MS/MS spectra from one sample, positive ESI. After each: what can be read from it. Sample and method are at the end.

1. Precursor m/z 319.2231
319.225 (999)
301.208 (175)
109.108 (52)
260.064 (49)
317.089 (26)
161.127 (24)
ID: Ion formula probably C18H32NaO3+. This scan alone may not settle the call. tR 355 s.

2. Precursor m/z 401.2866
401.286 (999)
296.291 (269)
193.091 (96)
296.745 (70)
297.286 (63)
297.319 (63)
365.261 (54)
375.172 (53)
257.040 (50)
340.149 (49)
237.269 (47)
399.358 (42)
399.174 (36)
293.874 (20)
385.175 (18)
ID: Composition C20H42NaO6+; not identified further. This ion alone may not settle the call. tR 356 s.

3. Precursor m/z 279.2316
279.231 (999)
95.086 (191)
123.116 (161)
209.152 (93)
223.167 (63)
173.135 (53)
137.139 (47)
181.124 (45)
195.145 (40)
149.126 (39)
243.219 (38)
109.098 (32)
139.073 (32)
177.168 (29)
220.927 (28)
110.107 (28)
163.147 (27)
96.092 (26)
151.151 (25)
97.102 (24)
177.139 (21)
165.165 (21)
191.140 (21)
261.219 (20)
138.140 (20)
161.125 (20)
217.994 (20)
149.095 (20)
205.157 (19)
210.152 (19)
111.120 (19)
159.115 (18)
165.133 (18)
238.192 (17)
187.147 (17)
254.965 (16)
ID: Composition C18H31O2+; not identified further. tR 357 s.

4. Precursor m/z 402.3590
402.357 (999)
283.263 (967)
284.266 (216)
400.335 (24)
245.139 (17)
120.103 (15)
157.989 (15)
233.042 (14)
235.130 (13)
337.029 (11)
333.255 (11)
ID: Tentatively 2-hexadecanoyloxyethyl-bis(2-hydroxyethyl)-methylazanium, CCCCCCCCCCCCCCCC(=O)OCC[N+](C)(CCO)CCO or a related isomer (C23H48NO4, [M]+). This scan alone may not settle the call. tR 362 s.
Chance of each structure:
0.64 2-hexadecanoyloxyethyl-bis(2-hydroxyethyl)-methylazanium, CCCCCCCCCCCCCCCC(=O)OCC[N+](C)(CCO)CCO as [M]+
0.03 2-[2-[2-(methylamino)ethoxy]ethoxy]ethyl hexadecanoate, CCCCCCCCCCCCCCCC(=O)OCCOCCOCCNC as [M+H]+
0.33 not listed
Assigned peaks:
m/z 402.357 precursor
m/z 283.263 C18H35O2+

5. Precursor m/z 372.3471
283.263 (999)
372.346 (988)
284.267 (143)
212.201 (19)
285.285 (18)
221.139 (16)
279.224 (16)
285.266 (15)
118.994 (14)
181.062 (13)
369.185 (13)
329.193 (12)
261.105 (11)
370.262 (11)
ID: Composition C22H46NO3+; not identified further. This scan alone may not settle the call. tR 367 s.
Assigned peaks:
m/z 372.346 precursor
m/z 283.263 C18H35O2+ (C4H11NO lost)

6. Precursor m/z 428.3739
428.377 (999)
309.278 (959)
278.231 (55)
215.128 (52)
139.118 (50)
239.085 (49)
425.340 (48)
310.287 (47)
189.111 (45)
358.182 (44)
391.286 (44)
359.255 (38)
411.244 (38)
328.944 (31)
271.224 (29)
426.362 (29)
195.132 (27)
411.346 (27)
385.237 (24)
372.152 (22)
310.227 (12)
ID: Tentative formulas, best first: C25H50NO4+ 0.88. If C25H50NO4+: main product ions: 309.278 C20H37O2+, 278.231 C14H32NO4+, 215.128 C11H19O4+, 189.111 C9H17O4+. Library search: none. tR 369 s.

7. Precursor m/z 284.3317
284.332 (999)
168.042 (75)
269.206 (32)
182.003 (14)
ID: Ion formula probably C19H42N+. tR 369 s.

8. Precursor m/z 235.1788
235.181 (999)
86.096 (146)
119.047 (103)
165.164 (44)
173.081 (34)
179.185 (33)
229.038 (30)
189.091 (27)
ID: Ion formula probably C14H23N2O+. This scan alone may not settle the call. tR 371 s.

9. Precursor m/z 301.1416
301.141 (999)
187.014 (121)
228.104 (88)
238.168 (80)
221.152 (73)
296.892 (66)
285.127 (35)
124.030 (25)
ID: Ion formula probably C16H22NaO4+. This scan alone may not settle the call. tR 374 s.

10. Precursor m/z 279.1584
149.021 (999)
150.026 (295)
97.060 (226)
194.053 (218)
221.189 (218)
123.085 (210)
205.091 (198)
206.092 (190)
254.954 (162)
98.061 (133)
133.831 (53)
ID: Tentatively Dibutyl phthalate, CCCCOC(=O)c1ccccc1C(=O)OCCCC or a related isomer (C16H22O4, [M+H]+). Some main peaks are unassigned, so the spectrum may be mixed. tR 375 s.

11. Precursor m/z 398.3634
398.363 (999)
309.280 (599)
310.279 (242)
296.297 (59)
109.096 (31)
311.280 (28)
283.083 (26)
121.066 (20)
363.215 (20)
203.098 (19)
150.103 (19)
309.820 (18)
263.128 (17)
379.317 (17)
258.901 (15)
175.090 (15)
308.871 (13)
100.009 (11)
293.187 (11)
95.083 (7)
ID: Composition C24H48NO3+; not identified further. This scan alone may not settle the call. tR 375 s.
Assigned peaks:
m/z 398.363 precursor
m/z 309.280 C20H37O2+ (C4H11NO lost)

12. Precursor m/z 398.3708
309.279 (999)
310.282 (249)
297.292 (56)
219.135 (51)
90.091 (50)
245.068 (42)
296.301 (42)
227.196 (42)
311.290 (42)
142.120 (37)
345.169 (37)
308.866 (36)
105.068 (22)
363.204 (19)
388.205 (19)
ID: Tentative formulas, best first: C23H48N3O2+ 0.08. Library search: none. tR 376 s.

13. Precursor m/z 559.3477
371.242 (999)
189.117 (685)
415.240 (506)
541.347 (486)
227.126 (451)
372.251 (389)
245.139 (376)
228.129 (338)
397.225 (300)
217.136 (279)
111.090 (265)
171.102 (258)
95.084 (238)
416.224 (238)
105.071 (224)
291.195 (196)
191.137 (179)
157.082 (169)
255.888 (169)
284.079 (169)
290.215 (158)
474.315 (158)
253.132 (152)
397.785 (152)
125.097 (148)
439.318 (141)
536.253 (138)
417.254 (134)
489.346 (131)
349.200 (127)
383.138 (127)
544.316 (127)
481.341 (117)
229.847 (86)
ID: Ion formula probably C29H51O10+. This scan alone may not settle the call. Some main peaks are unassigned, so the spectrum may be mixed. tR 380 s.

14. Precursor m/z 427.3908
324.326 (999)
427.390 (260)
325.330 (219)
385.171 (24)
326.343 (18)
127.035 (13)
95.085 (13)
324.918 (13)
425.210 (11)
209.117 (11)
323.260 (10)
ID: Tentatively carboxymethyl-dimethyl-[3-(octadecanoylamino)propyl]azanium, CCCCCCCCCCCCCCCCCC(=O)NCCC[N+](C)(C)CC(=O)[O-] or a related isomer (C25H50N2O3, [M+H]+). tR 384 s.
Chance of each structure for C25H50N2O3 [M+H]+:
0.61 carboxymethyl-dimethyl-[3-(octadecanoylamino)propyl]azanium, CCCCCCCCCCCCCCCCCC(=O)NCCC[N+](C)(C)CC(=O)[O-]
0.04 CC(C)CCCCCCCCCCCCCCC(=O)NCCC[N+](C)(C)CC(=O)[O-]
0.35 not listed
Assigned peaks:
m/z 427.390 precursor
m/z 324.326 C21H42NO+

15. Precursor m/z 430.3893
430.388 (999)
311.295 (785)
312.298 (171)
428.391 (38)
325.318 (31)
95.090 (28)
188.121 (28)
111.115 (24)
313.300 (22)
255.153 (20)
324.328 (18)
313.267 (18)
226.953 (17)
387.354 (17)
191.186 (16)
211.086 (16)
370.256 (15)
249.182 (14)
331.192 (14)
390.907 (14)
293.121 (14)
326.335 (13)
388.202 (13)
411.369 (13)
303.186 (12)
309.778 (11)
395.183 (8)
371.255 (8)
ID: Ion formula probably C25H52NO4+. This scan alone may not settle the call. tR 390 s.
Assigned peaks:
m/z 430.388 precursor
m/z 311.295 C20H39O2+

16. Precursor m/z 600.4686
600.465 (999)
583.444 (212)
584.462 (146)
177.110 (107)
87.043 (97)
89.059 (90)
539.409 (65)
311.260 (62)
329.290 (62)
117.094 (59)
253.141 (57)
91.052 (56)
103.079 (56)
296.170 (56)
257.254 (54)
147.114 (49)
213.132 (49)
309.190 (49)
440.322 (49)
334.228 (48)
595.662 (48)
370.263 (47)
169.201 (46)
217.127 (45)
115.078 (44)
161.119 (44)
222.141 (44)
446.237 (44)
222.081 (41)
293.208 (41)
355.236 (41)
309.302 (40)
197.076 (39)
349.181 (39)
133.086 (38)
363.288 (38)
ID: Composition C30H66NO10+; not identified further. tR 394 s.

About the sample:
Organism or sample type: Homo sapiens
Instrument: maXis
Preparation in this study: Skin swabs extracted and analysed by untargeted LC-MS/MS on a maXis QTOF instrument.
Run details: material: skin swab; clinical group: psoriasis
Data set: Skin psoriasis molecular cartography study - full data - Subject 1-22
Tags: Skin, Psoriasis
MassIVE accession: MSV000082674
